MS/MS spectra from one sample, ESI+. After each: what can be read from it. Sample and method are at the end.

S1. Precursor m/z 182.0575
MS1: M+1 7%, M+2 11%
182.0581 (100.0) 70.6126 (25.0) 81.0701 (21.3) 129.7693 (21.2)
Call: Ion formula C5H13NO4P+; adduct and structure open. A better scan would help confirm this. Observed at 5.8 min. Energy setting: 50.

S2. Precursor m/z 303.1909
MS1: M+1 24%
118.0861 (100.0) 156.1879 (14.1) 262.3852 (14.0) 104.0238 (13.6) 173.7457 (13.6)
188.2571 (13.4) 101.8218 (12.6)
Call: Best ion formula, uncertain: C14H27N2O5+. Observed at 5.9 min. Energy setting: 50.
Annotated peaks: 118.0861 = C5H12NO2+

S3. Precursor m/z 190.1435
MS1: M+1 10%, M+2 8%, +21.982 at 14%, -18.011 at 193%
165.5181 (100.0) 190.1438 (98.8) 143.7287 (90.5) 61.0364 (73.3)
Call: Best ion formula, uncertain: C9H20NO3+. This ion alone may not settle the call. Some main peaks are unassigned, so the spectrum may be mixed. Observed at 5.9 min. Energy setting: 50.

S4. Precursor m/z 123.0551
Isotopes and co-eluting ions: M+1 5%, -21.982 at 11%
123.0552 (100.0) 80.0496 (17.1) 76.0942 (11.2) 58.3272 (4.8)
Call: Ion C6H7N2O+, likely [M+H]+ of C6H6N2O; structure open. A better scan would help confirm this. Observed at 5.8 min. Energy setting: 50.
Annotated peaks: 80.0496 = C5H6N+; 123.0552 = C6H7N2O+ (precursor)
Candidates for C6H6N2O [M+H]+, with the chance of each: Nicotinamide, NC(=O)c1cccnc1: 39%; Isonicotinamide, NC(=O)c1ccncc1: 9%; 4H-pyrrolo[1,2-e][1,2,5]oxadiazine, C1=NOc2cccn2C1: 8%; other: 44%

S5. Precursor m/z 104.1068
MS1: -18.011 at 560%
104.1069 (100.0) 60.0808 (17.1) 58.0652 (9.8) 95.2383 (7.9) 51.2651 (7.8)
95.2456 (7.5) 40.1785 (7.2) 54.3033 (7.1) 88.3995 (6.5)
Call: Best structure, with high confidence: Choline, C[N+](C)(C)CCO (C5H14NO, [M]+). Observed at 5.8 min. Energy setting: 50.

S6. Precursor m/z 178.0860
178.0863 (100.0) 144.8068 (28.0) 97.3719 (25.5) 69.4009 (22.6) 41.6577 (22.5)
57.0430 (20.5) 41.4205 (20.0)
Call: Best ion formula, uncertain: C10H12NO2+. A better scan would help confirm this. Some main peaks are unassigned, so the spectrum may be mixed. Observed at 5.8 min. Energy setting: 50.

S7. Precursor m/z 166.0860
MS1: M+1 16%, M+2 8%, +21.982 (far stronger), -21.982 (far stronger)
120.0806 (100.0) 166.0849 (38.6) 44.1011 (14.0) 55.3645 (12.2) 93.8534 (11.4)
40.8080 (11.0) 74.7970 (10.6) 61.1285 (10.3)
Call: Ion C9H12NO2+, likely [M+H]+ of C9H11NO2; structure open. A better scan would help confirm this. Observed at 5.8 min. Energy setting: 50.
Annotated peaks: 120.0806 = C8H10N+; 166.0849 = C9H12NO2+ (precursor)
Candidates for C9H11NO2 [M+H]+, with the chance of each: Phenylalanine, NC(Cc1ccccc1)C(=O)O: 13%; other: 87%

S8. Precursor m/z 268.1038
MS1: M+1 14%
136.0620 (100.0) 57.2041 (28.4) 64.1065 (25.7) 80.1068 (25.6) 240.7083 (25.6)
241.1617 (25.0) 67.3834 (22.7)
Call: Best ion formula, uncertain: C10H14N5O4+. Some main peaks are unassigned, so the spectrum may be mixed. Observed at 5.9 min. Energy setting: 50.

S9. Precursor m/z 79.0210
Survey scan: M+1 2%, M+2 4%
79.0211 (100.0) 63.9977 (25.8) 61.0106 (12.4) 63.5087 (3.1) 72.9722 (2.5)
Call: Tentatively Dimethyl sulfoxide, C[S+](C)[O-] or a related isomer (C2H6OS, [M+H]+). Observed at 5.8 min. Energy setting: 50.
Annotated peaks: 61.0106 = C2H5S+; 79.0211 = C2H7OS+ (precursor)
Candidates for C2H6OS [M+H]+, with the chance of each: Dimethyl sulfoxide, C[S+](C)[O-]: 43%; 2-Mercaptoethanol, OCCS: 6%; 1-sulfanylethanol, CC(O)S: 4%; other: 47%

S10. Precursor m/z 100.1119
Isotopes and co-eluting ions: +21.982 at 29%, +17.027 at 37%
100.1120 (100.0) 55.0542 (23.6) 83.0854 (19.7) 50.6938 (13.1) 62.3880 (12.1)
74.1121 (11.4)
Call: Ion formula C6H14N+; adduct and structure open. Observed at 5.8 min. Energy setting: 50.
Annotated peaks: 55.0542 = C4H7+; 83.0854 = C6H11+; 100.1120 = C6H14N+ (precursor)

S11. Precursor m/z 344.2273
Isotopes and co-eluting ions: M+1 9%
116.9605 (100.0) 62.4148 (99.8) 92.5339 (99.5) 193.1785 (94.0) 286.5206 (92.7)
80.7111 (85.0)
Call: Best ion formula, uncertain: C14H34NO8+. A better scan would help confirm this. Some main peaks are unassigned, so the spectrum may be mixed. Observed at 5.8 min. Energy setting: 50.

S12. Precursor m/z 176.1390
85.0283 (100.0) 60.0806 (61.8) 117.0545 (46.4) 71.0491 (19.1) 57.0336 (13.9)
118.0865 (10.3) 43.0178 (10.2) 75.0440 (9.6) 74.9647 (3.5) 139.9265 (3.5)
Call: Best ion formula, uncertain: C7H18N3O2+. The spectrum may be mixed. Observed at 5.8 min. Energy setting: 50.
Annotated peaks: 43.0178 = C2H3O+; 57.0336 = C3H5O+; 60.0806 = C3H10N+; 71.0491 = C4H7O+; 75.0440 = C3H7O2+; 85.0283 = C4H5O2+; 118.0865 = C5H12NO2+
Candidates for C7H18N3O2 [M]+, with the chance of each: C[N+](C)(C)CC(O)CC(=O)NN (in silico): 14%; other: 86%

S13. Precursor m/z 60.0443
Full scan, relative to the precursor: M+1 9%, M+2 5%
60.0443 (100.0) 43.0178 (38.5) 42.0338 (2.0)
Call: Ion formula C2H6NO+; adduct and structure open. Observed at 5.9 min. Energy setting: 50.
Annotated peaks: 42.0338 = C2H4N+; 43.0178 = C2H3O+; 60.0443 = C2H6NO+ (precursor)

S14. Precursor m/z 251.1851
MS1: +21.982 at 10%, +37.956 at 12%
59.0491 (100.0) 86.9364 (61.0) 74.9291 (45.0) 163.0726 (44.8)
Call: Ion formula C12H27O5+; adduct and structure open. A better scan would help confirm this. Some main peaks are unassigned, so the spectrum may be mixed. Observed at 5.8 min. Energy setting: 50.

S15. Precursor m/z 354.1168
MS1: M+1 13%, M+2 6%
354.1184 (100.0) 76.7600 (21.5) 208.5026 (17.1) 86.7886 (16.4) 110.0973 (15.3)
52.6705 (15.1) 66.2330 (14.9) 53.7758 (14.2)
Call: Ion formula C12H21KN5O5+; adduct and structure open. This ion alone may not settle the call. Observed at 5.8 min. Energy setting: 50.

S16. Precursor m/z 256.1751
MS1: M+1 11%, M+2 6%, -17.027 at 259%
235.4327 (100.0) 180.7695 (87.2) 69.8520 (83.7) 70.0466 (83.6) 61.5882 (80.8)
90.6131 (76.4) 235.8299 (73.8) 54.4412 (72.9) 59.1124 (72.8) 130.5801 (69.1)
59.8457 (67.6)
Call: Ion formula C10H26NO6+; adduct and structure open. This ion alone may not settle the call. Some main peaks are unassigned, so the spectrum may be mixed. Observed at 5.9 min. Energy setting: 50.

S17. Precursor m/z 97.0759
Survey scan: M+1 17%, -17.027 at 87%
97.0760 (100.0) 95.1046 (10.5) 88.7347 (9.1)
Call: Ion formula C5H9N2+; adduct and structure open. A better scan would help confirm this. Observed at 5.8 min. Energy setting: 50.

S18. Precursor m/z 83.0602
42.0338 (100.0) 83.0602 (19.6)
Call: Ion formula C4H7N2+; adduct and structure open. A better scan would help confirm this. Observed at 5.8 min. Energy setting: 50.
Annotated peaks: 42.0338 = C2H4N+; 83.0602 = C4H7N2+ (precursor)

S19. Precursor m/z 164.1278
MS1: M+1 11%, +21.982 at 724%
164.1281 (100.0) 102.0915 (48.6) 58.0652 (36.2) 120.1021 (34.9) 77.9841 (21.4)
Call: Ion C7H18NO3+, likely [M+H]+ of C7H17NO3; structure open. Observed at 5.8 min. Energy setting: 50.
Annotated peaks: 58.0652 = C3H8N+; 102.0915 = C5H12NO+; 120.1021 = C5H14NO2+; 164.1281 = C7H18NO3+ (precursor)
Candidates, with the chance of each: tris(2-hydroxyethyl)-methylazanium, C[N+](CCO)(CCO)CCO as [M]+: 15%; 2-[1-(3-aminopropoxy)ethoxy]ethanol, CC(OCCO)OCCCN as [M+H]+: 3%; other: 82%

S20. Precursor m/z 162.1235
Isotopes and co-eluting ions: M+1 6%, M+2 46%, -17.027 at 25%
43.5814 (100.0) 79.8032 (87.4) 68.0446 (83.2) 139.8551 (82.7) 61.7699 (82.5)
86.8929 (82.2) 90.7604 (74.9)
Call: Ion formula C6H16N3O2+; adduct and structure open. A better scan would help confirm this. Some main peaks are unassigned, so the spectrum may be mixed. Observed at 5.8 min. Energy setting: 50.

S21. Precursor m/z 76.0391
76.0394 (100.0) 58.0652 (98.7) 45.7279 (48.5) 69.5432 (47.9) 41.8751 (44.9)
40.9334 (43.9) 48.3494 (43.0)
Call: Ion formula C2H6NO2+; adduct and structure open. A better scan would help confirm this. Some main peaks are unassigned, so the spectrum may be mixed. Observed at 5.8 min. Energy setting: 50.

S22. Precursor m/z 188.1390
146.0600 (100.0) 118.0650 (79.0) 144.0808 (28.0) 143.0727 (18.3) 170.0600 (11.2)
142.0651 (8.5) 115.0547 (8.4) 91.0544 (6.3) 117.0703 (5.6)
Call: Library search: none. No formula scored well. The spectrum may be mixed. Observed at 5.8 min. Energy setting: 50.

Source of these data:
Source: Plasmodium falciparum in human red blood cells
Mass spectrometer: Thermo Orbitrap Exploris 240
Sample metadata: dose: 41 µM; material: red blood cells; time: 12 h; strain: PfD7-GFP; health: infected; chromatography: HILIC; Atlantis Premier BEH Z-HILIC (100 x 2.1mm, 1.7um)
Project: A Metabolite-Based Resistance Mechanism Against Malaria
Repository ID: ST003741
